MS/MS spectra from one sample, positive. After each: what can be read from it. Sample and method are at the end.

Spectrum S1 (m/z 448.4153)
{"ms2": [[135.0810, 1], [139.0732, 1], [151.0729, 1], [154.1228, 28, "C9H16NO+"], [155.1247, 2], [165.0897, 3], [166.0944, 1], [166.1225, 2, "C10H16NO+"], [194.1512, 1], [429.3721, 2], [430.4043, 3, "C29H52NO+ loss of H2O"], [446.3714, 1], [446.3975, 2], [448.4149, 100, "precursor"]]}
Best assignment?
Tentative composition C29H54NO2+. Retention 9.3 min.

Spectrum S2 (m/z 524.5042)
{"ms2": [[121.1023, 8, "C9H13+"], [242.2470, 27], [262.2588, 9], [264.2685, 19, "C18H34N+"], [282.2794, 54, "C18H36NO+"], [283.2839, 11], [488.4806, 8], [504.4817, 10], [506.4940, 84, "C33H64NO2+ loss of H2O"], [507.5012, 46], [508.5068, 9], [522.5593, 11], [522.5960, 7], [524.5035, 100, "precursor"]]}
Annotation?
Ion C33H66NO3+, likely [M+H]+ of C33H65NO3; structure open. Likely class: Sphingolipids. Retention 9.3 min.

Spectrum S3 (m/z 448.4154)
{"ms2": [[83.0867, 1], [95.0858, 1, "C7H11+"], [97.0993, 1], [111.1152, 1], [149.1396, 1], [154.1222, 26, "C9H16NO+"], [155.1270, 5], [156.1277, 1], [165.0887, 1], [180.1406, 1], [295.2974, 1], [430.4002, 1], [446.3705, 1], [448.4157, 100, "precursor"]]}
Annotation?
Tentative composition C29H54NO2+. A better scan would help confirm this. Retention 9.3 min.

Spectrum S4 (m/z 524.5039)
{"ms2": [[160.0748, 8], [242.2482, 31, "C15H32NO+"], [264.2659, 27], [265.2752, 8], [282.2784, 36], [283.2870, 9], [300.2903, 18, "C18H38NO2+"], [488.4787, 6], [506.4948, 90, "C33H64NO2+ loss of H2O"], [507.4447, 6], [507.4938, 42], [508.5070, 12], [522.6027, 10], [524.5074, 100, "precursor"]]}
Best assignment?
A weak lead: Cer 33:1;O2, C33H65NO3, [M+H]+. Retention 9.3 min.

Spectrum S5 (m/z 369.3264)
{"ms2": [[171.0933, 2], [172.0992, 2], [173.1048, 1], [174.1155, 1], [185.1072, 1], [186.1163, 9, "C12H14N2+•"], [187.1227, 41, "C12H15N2+"], [188.1237, 3], [199.1219, 7], [200.1289, 3], [201.1285, 1], [213.1381, 3, "C14H17N2+"], [354.2996, 4], [369.3264, 100, "precursor"]]}
Annotation?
Tentative composition C25H41N2+. A better scan would help confirm this. Retention 9.3 min.

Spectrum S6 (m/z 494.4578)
{"ms2": [[154.1232, 100, "C9H16NO+"], [155.1247, 9], [172.1327, 3], [236.2340, 7], [264.2703, 10], [474.4671, 2], [492.4853, 6], [494.4576, 24, "precursor"]]}
Annotation?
Tentative composition C31H60NO3+. A better scan would help confirm this. Retention 9.3 min.

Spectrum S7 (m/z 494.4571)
{"ms2": [[154.1231, 100, "C9H16NO+"], [155.1252, 11], [494.4581, 21, "precursor"]]}
What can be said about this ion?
Tentative composition C31H60NO3+. Retention 9.3 min.

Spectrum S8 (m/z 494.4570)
{"ms2": [[98.9822, 6], [137.1048, 2], [139.0801, 2], [154.1224, 100, "C9H16NO+"], [155.1244, 20], [454.3354, 2], [492.4638, 4], [494.4566, 30, "precursor"]]}
Annotation?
Tentative composition C31H60NO3+. A better scan would help confirm this. Retention 9.4 min.

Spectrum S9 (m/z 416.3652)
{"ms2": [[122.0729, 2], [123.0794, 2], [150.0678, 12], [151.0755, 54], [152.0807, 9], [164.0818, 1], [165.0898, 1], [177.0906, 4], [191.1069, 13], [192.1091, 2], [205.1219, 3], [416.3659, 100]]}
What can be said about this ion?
Tentative formulas, best first: C24H51NO2P+ (57% of fragment height). Retention 9.4 min.

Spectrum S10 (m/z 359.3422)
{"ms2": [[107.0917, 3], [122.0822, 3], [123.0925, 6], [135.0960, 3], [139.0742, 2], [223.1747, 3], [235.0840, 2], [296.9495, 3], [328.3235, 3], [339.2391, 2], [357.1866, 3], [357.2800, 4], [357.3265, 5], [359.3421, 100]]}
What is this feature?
Tentative composition C24H43N2+. Retention 9.4 min.

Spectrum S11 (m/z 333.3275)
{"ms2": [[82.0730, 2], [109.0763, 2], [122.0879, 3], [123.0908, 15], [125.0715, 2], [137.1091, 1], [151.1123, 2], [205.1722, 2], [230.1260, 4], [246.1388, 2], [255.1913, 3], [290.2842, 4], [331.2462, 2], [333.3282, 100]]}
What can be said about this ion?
Low-mass fragments fit 125.0715 C6H9N2O+, 109.0763 C6H9N2+. Retention 9.4 min.

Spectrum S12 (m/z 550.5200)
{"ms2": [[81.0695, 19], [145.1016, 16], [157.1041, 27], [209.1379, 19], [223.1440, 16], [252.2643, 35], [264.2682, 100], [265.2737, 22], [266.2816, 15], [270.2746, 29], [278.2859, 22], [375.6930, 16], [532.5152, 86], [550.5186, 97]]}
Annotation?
Probably Cer 35:2;O2, C35H67NO3, as [M+H]+. Retention 9.4 min.

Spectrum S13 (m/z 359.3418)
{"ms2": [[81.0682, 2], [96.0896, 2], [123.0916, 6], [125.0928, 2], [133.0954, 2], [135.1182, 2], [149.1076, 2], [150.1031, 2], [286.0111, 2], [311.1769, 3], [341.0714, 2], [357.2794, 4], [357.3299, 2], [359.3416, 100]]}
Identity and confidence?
Tentative composition C24H43N2+. A better scan would help confirm this. Retention 9.4 min.

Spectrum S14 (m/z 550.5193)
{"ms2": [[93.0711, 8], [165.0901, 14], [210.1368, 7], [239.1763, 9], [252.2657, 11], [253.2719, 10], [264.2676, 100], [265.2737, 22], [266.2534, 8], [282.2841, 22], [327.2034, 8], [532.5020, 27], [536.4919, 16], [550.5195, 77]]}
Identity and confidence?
Tentative composition C35H68NO3+. Retention 9.4 min.

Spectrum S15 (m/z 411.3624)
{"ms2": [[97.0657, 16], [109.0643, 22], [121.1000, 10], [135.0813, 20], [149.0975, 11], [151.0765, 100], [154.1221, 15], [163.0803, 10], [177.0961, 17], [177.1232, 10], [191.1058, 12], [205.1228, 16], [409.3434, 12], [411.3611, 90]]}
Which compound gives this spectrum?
Tentative composition C29H47O+. Retention 9.4 min.

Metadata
Sample origin: Homo sapiens
Acquired on: maXis impact HD
Sample: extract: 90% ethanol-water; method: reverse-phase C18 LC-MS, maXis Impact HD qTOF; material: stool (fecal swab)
Data set: American Gut Phase 1 - Metabolomics
Accession: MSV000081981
